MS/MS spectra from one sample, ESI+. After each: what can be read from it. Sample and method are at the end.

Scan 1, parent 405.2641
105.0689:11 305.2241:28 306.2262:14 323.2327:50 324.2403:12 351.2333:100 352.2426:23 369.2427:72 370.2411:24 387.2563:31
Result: Best ion formula, uncertain: C24H37O5+. A better scan would help confirm this. It comes off at 14.0 min.

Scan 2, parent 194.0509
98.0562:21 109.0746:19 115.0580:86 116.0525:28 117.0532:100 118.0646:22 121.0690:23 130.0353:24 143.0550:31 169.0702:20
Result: Low-mass fragments fit 118.0646 C8H8N+, 117.0532 C5H9O3+. Formula: undetermined. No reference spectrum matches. It comes off at 13.4 min.

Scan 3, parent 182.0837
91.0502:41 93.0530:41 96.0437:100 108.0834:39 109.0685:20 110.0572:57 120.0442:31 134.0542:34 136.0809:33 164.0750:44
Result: Losses from the precursor: C2H2O3 to 108.0834. Formula: undetermined. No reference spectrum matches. It comes off at 13.8 min.

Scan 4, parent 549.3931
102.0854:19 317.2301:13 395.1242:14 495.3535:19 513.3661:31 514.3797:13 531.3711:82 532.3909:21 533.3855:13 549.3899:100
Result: Losses from the precursor: 2 H2O to 513.3661. Formula: undetermined. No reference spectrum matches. It comes off at 13.9 min.

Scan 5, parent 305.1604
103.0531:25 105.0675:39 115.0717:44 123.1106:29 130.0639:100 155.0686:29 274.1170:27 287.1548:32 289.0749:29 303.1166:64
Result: Losses from the precursor: CH5N to 274.1170. Low-mass fragments fit 130.0639 C9H8N+, 103.0531 C8H7+. Commonly read as 130.0639 (indole methylene), though other structures fit. Formula: undetermined. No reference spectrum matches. It comes off at 14.1 min.

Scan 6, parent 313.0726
104.0506:4 128.0606:4[C10H8+•] 269.0425:7[C15H9O5+ (C2H4O lost)] 270.0485:2 282.0834:3 295.1211:4 297.1115:9 298.0453:26[C16H10O6+•] 299.0529:6[C16H11O6+ (CH2 lost)] 313.0695:100[C17H13O6+ precursor]
Result: Likely formula C17H12O6 ([M+H]+, ion C17H13O6+). Estimated probability 0.75. It comes off at 13.6 min.

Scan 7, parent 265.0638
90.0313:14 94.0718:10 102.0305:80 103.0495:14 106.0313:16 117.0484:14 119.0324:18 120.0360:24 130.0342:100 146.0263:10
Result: Low-mass fragments fit 103.0495 C3H7N2O2+. Formula: undetermined. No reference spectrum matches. It comes off at 13.3 min.

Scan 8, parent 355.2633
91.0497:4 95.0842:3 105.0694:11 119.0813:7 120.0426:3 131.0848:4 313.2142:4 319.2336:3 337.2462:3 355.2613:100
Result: Best ion formula, uncertain: C24H35O2+. It comes off at 13.6 min.

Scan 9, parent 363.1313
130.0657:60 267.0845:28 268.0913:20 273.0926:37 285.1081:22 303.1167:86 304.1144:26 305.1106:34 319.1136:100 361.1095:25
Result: Formula: undetermined. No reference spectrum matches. It comes off at 13.5 min.

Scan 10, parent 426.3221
105.0685:5[C8H9+] 107.0830:4 119.0820:3 319.2411:3 337.2530:6[C24H33O+ (H11NO4 lost)] 355.2625:100[C24H35O2+ (H9NO3 lost)] 356.2651:22 373.2708:18[C24H37O3+ (2 H2O + NH3 lost)] 374.2725:3
Result: Best ion formula, uncertain: C24H44NO5+. The call may need more than this one scan. Estimated probability 0.56. It comes off at 13.6 min.
Possible structures for C24H40O5 [M+NH4]+ (probability): 7% cholic acid, CC(CCC(=O)O)C1CCC2C3C(O)CC4CC(O)CCC4(C)C3CC(O)C12C | 4% avicholic acid, CC(CCC(=O)O)C1C(O)CC2C3C(O)CC4CC(O)CCC4(C)C3CCC21C | 4% 3alpha,11beta,12beta-Trihydroxy-5beta-cholan-24-oic Acid, CC(CCC(=O)O)C1CCC2C3CCC4CC(O)CCC4(C)C3C(O)C(O)C12C | 3% 6a,12a-Dihydroxylithocholic acid, CC(CCC(=O)O)C1CCC2C3CC(O)C4CC(O)CCC4(C)C3CC(O)C12C | 3% 3alpha,12alpha,15alpha-Trihydroxy-5beta-cholan-24-oic Acid, CC(CCC(=O)O)C1CC(O)C2C3CCC4CC(O)CCC4(C)C3CC(O)C12C | 79% not listed

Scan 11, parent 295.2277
93.0684:12[C7H9+] 95.0796:29 97.0946:9 105.0656:17 107.0961:9 109.0968:15 110.1060:9 116.0512:15 277.2168:100[C18H29O2+ (H2O lost)] 278.2222:19
Result: The ion is C18H31O3+. Estimated probability 0.99. It comes off at 14.1 min.

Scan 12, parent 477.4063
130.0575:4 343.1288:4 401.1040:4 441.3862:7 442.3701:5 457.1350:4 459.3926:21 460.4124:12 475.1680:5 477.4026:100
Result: Best ion formula, uncertain: C29H53N2O3+. It comes off at 13.8 min.

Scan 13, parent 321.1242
115.0562:11 117.0549:7[C5H9O3+] 142.0719:5 143.0735:12 144.0783:10 146.0543:7 261.1025:4[C17H13N2O+ (C2H4O2 lost)] 275.1148:100[C18H15N2O+ (CH2O2 lost)] 276.1162:19 303.1030:6
Result: Likely formula C19H16N2O3 ([M+H]+, ion C19H17N2O3+). Estimated probability 0.83. It comes off at 13.3 min.

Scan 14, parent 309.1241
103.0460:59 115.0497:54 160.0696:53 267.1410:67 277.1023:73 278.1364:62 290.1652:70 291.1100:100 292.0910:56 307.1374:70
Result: Best ion formula, uncertain: C18H17N2O3+. Some main peaks are unassigned, so the spectrum may be mixed. It comes off at 13.0 min.

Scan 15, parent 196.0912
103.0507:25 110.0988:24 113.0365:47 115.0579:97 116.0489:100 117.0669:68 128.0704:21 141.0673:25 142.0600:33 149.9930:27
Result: Low-mass fragments fit 128.0704 C6H10NO2+. Formula: undetermined. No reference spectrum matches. It comes off at 13.4 min.

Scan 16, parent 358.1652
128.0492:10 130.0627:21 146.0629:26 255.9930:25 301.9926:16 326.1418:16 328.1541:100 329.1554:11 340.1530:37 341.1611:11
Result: Losses from the precursor: H2O to 340.1530. Low-mass fragments fit 128.0492 C9H6N+. Formula: undetermined. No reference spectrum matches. It comes off at 13.4 min.

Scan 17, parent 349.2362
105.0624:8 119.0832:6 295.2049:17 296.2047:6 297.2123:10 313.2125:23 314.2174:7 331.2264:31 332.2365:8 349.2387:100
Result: Losses from the precursor: 2 H2O to 313.2125. Formula: undetermined. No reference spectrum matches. It comes off at 13.5 min.

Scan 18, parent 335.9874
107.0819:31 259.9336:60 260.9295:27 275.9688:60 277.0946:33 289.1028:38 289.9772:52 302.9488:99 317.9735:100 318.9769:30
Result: Losses from the precursor: H2O to 317.9735. Formula: undetermined. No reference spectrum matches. It comes off at 13.6 min.

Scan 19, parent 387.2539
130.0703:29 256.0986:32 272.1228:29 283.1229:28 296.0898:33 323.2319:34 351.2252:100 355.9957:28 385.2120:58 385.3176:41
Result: Best ion formula, uncertain: C24H35O4+. Some main peaks are unassigned, so the spectrum may be mixed. It comes off at 14.0 min.

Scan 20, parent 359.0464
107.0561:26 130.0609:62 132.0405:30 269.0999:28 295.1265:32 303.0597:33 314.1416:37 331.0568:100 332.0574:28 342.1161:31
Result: Formula: undetermined. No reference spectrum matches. It comes off at 13.2 min.

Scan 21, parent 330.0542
111.9841:31[C4H2NOS+] 116.0490:57[C8H6N+ from *c1c[nH]c2ccccc12] 129.9978:30 144.0444:100[C9H6NO+ from *C(=O)c1c[nH]c2ccccc12] 255.0239:10 273.0353:52 284.0491:53[C14H10N3O2S+ (CH2O2 lost)] 285.0709:29 313.0754:18 330.0541:28[C15H12N3O4S+ precursor]
Result: Likely Indolokine A3, O=C(O)CNC(=O)c1csc(C(=O)c2c[nH]c3ccccc23)n1 (C15H11N3O4S, [M+H]+). Estimated probability 0.71. It comes off at 13.1 min.
Possible structures for C15H11N3O4S [M+H]+ (probability): 71% Indolokine A3, O=C(O)CNC(=O)c1csc(C(=O)c2c[nH]c3ccccc23)n1 | 29% not listed

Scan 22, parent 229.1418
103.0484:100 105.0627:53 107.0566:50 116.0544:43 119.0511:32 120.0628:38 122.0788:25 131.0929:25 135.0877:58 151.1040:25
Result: Formula: undetermined. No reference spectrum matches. It comes off at 14.1 min.

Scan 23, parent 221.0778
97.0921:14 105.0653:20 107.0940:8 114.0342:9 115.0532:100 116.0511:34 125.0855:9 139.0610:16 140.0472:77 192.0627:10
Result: Formula: undetermined. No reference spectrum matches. It comes off at 13.7 min.

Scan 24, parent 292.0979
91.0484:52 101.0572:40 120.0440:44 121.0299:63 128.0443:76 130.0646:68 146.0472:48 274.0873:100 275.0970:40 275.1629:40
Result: Low-mass fragments fit 130.0646 C9H8N+. Commonly read as 130.0646 (indole methylene), though other structures fit. Formula: undetermined. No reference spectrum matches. It comes off at 13.7 min.

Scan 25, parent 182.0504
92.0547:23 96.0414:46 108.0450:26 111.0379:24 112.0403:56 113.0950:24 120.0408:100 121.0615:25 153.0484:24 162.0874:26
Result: Best ion formula, uncertain: C6H8N5S+. A better scan would help confirm this. Some main peaks are unassigned, so the spectrum may be mixed. It comes off at 13.7 min.

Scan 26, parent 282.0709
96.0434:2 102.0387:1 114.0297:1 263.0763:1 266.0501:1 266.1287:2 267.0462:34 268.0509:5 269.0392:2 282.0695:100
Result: Formula candidates: C15H12N3OS+ (60% of fragment height). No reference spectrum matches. It comes off at 13.6 min.

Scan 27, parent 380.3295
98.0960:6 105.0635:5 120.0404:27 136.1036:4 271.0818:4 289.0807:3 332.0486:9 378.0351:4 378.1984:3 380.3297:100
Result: Low-mass fragments fit 98.0960 C6H12N+. Formula: undetermined. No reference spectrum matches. It comes off at 13.1 min.

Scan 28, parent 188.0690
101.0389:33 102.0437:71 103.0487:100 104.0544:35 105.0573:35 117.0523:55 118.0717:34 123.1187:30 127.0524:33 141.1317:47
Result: Low-mass fragments fit 101.0389 C8H5+. Formula: undetermined. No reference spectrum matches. It comes off at 13.1 min.

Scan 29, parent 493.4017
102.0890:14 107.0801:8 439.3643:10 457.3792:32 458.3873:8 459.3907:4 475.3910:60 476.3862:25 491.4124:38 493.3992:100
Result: Best ion formula, uncertain: C29H53N2O4+. It comes off at 14.0 min.

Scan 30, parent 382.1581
134.0457:66[C5H4N5+] 135.0465:6 152.0557:11[C5H6N5O+] 165.0230:15[C6H5N4S+] 182.0522:67 183.0533:6 194.0535:11 250.1142:15 251.1161:6 382.1545:100[C16H24N5O4S+ precursor]
Result: The ion is C16H24N5O4S+. Estimated probability 0.96. It comes off at 13.4 min.

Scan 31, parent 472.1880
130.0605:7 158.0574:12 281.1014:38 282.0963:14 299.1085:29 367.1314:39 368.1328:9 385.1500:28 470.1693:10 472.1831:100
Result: Formula: undetermined. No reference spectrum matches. It comes off at 13.9 min.

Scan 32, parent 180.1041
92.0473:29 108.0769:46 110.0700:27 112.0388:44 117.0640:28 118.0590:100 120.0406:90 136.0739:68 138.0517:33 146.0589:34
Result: Formula: undetermined. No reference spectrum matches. It comes off at 13.8 min.

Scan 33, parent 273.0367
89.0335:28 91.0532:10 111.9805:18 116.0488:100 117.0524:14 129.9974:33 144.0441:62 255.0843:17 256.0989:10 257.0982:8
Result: Low-mass fragments fit 91.0532 C7H7+. Formula: undetermined. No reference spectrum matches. It comes off at 13.9 min.

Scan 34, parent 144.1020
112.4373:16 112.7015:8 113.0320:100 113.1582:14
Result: Best ion formula, uncertain: C7H14NO2+. A better scan would help confirm this. Some main peaks are unassigned, so the spectrum may be mixed. It comes off at 13.3 min.

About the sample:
Species: Paracoccus homiensis
Mass spectrometer: micrOTOF-Q II
Preparation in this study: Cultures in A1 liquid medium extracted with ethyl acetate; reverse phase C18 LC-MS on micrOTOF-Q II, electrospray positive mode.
Material: bacterial culture extract
Insecticidal activity class: C
Medium: A1 liquid medium
Extract: ethyl acetate
Method: C18 reverse phase, ESI positive, micrOTOF-Q II
Dataset: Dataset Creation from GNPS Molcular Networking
Tags: Marine, Bacteria
